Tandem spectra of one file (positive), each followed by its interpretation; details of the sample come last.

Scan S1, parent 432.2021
432.2021:999[precursor] 250.0712:315[C12H12NO5+] 87.0447:218[C4H7O2+] 336.1078:116[C16H18NO7+ loss of C7H12] 206.0814:79[C11H12NO3+] 346.1651:76[C19H24NO5+ loss of C4H6O2] 164.0708:71[C9H10NO2+] 314.1395:48[C18H20NO4+] 134.0603:47[C8H8NO+] 204.0657:38[C11H10NO3+] 332.1498:36[C18H22NO5+] 222.0764:33[C11H12NO4+] 218.0450:28[C11H8NO4+] 190.0503:23[C10H8NO3+]
Which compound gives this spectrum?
Ion formula probably C23H30NO7+. CE 27.5.

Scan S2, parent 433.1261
271.0603:999[C15H11O5+] 433.1240:413[precursor] 137.0599:108[C8H9O2+] 70.0247:95 109.0650:73[C7H9O+] 91.0548:56[C7H7+] 98.9760:55 121.0648:55[C8H9O+] 147.0440:53[C9H7O2+] 81.0705:49[C6H9+] 153.0183:48[C7H5O4+] 93.0705:44[C7H9+] 119.0494:44[C8H7O+] 119.0859:40[C9H11+]
Annotation?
Ion formula probably C23H22NaO7+. CE 27.5.
Structure candidates for C23H22O7 [M+Na]+, most likely first: Epicocconone, CC=CC=CC=CC(=O)C=C(O)C1=C2C=C3CC(CO)OC=C3C(=O)C2(C)OC1=O: 0.15; other: 0.85

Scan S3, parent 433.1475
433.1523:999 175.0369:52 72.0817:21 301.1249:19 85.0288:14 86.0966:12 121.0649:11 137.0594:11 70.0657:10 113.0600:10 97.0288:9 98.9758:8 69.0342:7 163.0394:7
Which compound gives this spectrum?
Low-mass fragments fit 121.0649 C8H9O+, 113.0600 C6H9O2+, 97.0288 C5H5O2+, 86.0966 C5H12N+, 85.0288 C4H5O2+, 70.0657 C4H8N+, 69.0342 C4H5O+. Possible markers: 86.0966 (leucine or isoleucine immonium), 70.0657 (proline immonium). CE 27.5.

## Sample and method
Source given for the study: Osmanthus fragrans
Acquired on: Q Exactive
Project: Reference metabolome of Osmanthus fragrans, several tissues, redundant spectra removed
